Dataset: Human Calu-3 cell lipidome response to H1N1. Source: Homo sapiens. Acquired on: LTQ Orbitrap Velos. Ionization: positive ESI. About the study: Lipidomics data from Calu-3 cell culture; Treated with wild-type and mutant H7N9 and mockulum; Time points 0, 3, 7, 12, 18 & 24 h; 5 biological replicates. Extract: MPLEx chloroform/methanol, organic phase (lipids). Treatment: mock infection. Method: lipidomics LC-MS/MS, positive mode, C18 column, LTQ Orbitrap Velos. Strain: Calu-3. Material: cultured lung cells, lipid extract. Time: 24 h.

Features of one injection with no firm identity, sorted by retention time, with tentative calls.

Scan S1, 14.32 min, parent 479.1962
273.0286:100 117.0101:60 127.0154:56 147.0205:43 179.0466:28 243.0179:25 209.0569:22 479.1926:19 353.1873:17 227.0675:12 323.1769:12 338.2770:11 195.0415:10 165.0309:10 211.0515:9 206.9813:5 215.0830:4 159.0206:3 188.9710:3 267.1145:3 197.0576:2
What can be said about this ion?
Likely formula C21H36O8P2 ([M+H]+, ion C21H37O8P2+). Confidence 0.81.
Peaks:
127.0154: C2H8O4P+
147.0205: C5H8O3P+
165.0309: C5H10O4P+
179.0466: C6H12O4P+
195.0415: C6H12O5P+
206.9813: C2H9O7P2+
209.0569: C7H14O5P+
211.0515: C10H12O3P+
243.0179: C6H13O6P2+
273.0286: C7H15O7P2+
323.1769: C18H28O3P+
353.1873: C19H30O4P+
479.1926: precursor
Ranked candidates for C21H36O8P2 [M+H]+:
0.13 COP(=O)(OC)OCC1(CO)COP(Oc2ccc(C(C)(C)C)cc2C(C)(C)C)OC1 (in silico)
0.87 other

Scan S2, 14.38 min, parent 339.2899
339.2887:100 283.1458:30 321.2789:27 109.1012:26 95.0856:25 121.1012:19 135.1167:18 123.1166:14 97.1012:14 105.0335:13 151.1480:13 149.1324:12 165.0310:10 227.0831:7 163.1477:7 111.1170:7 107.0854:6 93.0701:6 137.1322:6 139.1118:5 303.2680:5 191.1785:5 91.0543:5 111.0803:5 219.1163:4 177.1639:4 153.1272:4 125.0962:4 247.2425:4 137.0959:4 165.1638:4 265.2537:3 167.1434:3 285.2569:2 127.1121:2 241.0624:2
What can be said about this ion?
The ion is C21H39O3+. Confidence 1.00.
Peaks:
91.0543: C7H7+
93.0701: C7H9+
95.0856: C7H11+
97.1012: C7H13+
105.0335: C7H5O+
107.0854: C8H11+
109.1012: C8H13+
111.0803: C7H11O+
111.1170: C8H15+
121.1012: C9H13+
123.1166: C9H15+
125.0962: C8H13O+
127.1121: C8H15O+
135.1167: C10H15+
137.0959: C9H13O+
137.1322: C10H17+
139.1118: C9H15O+
149.1324: C11H17+
151.1480: C11H19+
153.1272: C10H17O+
163.1477: C12H19+
165.1638: C12H21+
167.1434: C11H19O+
177.1639: C13H21+
191.1785: C14H23+
247.2425: C18H31+
265.2537: C18H33O+
285.2569: C21H33+
303.2680: C21H35O+
321.2789: C21H37O2+
339.2887: precursor

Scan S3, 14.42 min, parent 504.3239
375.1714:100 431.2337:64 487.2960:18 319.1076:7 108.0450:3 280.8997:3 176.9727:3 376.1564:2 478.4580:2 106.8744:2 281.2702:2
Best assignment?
Tentative composition C29H47NO4P+. Confidence 0.59.
Peaks:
375.1714: C21H28O4P+
431.2337: C25H36O4P+
487.2960: C29H44O4P+
Ranked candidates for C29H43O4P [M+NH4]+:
0.38 CC(C)(C)c1cc2c(c(C(C)(C)C)c1)OP(=O)(O)Oc1c(cc(C(C)(C)C)cc1C(C)(C)C)C2
0.62 other

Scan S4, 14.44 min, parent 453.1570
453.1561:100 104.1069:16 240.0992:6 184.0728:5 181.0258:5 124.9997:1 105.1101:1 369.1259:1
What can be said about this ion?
Formula candidates: C24H26N2O5P+ (score 0.59, explains 94%); C29H22N2NaO2+ (score 0.09, explains 94%). Top candidate: [M+H]+ of C24H25N2O5P. If C24H26N2O5P+: main product ions: 184.0728 C5H15NO4P+, 181.0258 C5H10O5P+, 124.9997 C2H6O4P+, 104.1069 C5H14NO+. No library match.

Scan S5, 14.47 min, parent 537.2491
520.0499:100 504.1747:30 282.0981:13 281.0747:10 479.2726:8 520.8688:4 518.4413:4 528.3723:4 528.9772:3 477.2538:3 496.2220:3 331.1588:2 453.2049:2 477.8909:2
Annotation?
Likely siloxane background ion. This scan alone may not settle the call. Confidence 0.93.

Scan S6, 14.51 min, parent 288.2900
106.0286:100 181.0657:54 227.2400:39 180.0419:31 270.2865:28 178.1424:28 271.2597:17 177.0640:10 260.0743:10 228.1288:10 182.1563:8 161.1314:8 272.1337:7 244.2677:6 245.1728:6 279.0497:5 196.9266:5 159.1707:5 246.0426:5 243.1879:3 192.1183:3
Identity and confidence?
The ion is C17H38NO2+.

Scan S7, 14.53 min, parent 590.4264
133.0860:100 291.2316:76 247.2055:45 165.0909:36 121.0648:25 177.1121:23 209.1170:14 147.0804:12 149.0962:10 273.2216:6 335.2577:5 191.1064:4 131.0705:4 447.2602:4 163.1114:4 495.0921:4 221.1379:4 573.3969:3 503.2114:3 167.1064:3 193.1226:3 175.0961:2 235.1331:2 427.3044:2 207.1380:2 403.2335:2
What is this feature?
Tentatively CCCCCCCCCc1ccc(OCCOCCOCCOCCOCCOCCOCCOCCO)cc1 or a related isomer (C31H56O9, [M+NH4]+). Confidence 0.52.
Peaks:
121.0648: C8H9O+
131.0705: C6H11O3+
147.0804: C10H11O+
149.0962: C10H13O+
165.0909: C10H13O2+
191.1064: C12H15O2+
209.1170: C12H17O3+
247.2055: C17H27O+
273.2216: C19H29O+
291.2316: C19H31O2+
447.2602: C22H39O9+
Ranked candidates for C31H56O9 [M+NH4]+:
0.32 CCCCCCCCCc1ccc(OCCOCCOCCOCCOCCOCCOCCOCCO)cc1
0.06 CCCCCCC(C)(C)c1ccc(OCCOCCOCCOCCOCCOCCOCCOCCO)cc1
0.04 CCC(C)CCC(CC)c1ccc(OCCOCCOCCOCCOCCOCCOCCOCCO)cc1
0.04 CCCCC(CCCC)c1ccc(OCCOCCOCCOCCOCCOCCOCCOCCO)cc1
0.03 CCCCCC(C)(CC)c1ccc(OCCOCCOCCOCCOCCOCCOCCOCCO)cc1
0.51 other

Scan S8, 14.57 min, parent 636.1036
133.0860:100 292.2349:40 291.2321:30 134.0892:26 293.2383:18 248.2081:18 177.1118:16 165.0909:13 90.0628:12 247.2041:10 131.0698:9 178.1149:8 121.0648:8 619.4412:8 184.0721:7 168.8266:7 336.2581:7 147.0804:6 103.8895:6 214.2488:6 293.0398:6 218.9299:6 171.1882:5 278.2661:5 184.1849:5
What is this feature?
Low-mass fragments fit 133.0860 C6H13O3+, 121.0648 C8H9O+. Formula: undetermined. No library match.

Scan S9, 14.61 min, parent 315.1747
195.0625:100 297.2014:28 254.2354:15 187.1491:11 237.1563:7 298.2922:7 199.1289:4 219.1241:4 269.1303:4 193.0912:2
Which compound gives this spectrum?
Tentative composition C23H23O+. Another ion of the same compound would help confirm this. Much of the strong signal is not assigned to this ion.

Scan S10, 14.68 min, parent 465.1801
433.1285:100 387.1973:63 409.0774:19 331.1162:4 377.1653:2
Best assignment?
Formula candidates: C21H29N4O6S+ (score 0.17, explains 77%). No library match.

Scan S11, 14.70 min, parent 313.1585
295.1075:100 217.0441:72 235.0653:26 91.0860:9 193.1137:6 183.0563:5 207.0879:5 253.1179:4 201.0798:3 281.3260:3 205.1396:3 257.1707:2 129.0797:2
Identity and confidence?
The ion is C23H21O+. This scan alone may not settle the call. Much of the strong signal is not assigned to this ion.

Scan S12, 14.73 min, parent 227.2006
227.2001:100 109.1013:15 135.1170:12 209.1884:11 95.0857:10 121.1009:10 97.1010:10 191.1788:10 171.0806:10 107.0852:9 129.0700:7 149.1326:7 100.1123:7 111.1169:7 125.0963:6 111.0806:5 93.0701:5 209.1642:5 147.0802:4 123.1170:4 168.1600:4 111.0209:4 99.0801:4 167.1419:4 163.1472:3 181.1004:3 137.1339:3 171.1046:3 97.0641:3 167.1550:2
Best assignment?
Likely formula C14H26O2 ([M+H]+, ion C14H27O2+). This scan alone may not settle the call. Confidence 0.80.
Peaks:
93.0701: C7H9+
95.0857: C7H11+
97.0641: C6H9O+
97.1010: C7H13+
99.0801: C6H11O+
107.0852: C8H11+
109.1013: C8H13+
111.0806: C7H11O+
111.1169: C8H15+
121.1009: C9H13+
123.1170: C9H15+
125.0963: C8H13O+
149.1326: C11H17+
163.1472: C12H19+
191.1788: C14H23+
227.2001: precursor
Ranked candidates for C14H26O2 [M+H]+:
0.24 delta-Tetradecalactone, CCCCCCCCCC1CCCC(=O)O1
0.03 gamma-Tetradecalactone, CCCCCCCCCCC1CCC(=O)O1
0.73 other

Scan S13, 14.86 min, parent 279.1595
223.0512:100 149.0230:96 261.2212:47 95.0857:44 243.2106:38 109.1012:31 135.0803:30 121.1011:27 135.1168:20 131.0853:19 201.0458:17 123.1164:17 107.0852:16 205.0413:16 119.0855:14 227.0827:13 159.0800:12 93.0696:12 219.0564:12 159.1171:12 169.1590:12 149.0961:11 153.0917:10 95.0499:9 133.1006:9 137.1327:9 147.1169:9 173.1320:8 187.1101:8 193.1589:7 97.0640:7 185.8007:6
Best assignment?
Tentative composition C16H23O4+. Confidence 0.90.
Peaks:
93.0696: C7H9+
95.0499: C6H7O+
95.0857: C7H11+
97.0640: C6H9O+
107.0852: C8H11+
109.1012: C8H13+
119.0855: C9H11+
121.1011: C9H13+
123.1164: C9H15+
131.0853: C10H11+
133.1006: C10H13+
135.0803: C9H11O+
135.1168: C10H15+
137.1327: C10H17+
147.1169: C11H15+
149.0230: C8H5O3+
149.0961: C10H13O+
153.0917: C9H13O2+
159.0800: C11H11O+
159.1171: C12H15+
173.1320: C13H17+
193.1589: C13H21O+

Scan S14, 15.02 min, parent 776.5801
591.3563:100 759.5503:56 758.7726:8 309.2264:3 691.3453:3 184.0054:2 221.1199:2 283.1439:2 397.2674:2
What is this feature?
Tentative composition C42H83NO9P+. This scan alone may not settle the call.

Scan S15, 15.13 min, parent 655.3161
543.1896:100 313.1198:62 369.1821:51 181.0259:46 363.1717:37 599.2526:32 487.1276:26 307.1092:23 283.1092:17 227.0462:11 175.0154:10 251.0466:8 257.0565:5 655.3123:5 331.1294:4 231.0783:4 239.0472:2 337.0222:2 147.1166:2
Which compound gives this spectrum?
Neutral losses: C4H8 to 599.2526. Formula candidates: C40H44N2NaO5+ (score 0.19, explains 97%). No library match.

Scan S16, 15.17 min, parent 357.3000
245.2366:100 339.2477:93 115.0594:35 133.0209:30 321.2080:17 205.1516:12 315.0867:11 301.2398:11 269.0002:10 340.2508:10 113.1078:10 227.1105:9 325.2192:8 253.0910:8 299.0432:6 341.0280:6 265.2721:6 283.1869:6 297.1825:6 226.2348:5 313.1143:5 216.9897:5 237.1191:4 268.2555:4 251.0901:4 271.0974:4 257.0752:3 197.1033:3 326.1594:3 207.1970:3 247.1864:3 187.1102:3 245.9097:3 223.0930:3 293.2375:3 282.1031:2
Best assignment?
The ion is C21H41O4+. This scan alone may not settle the call. Much of the strong signal is not assigned to this ion.
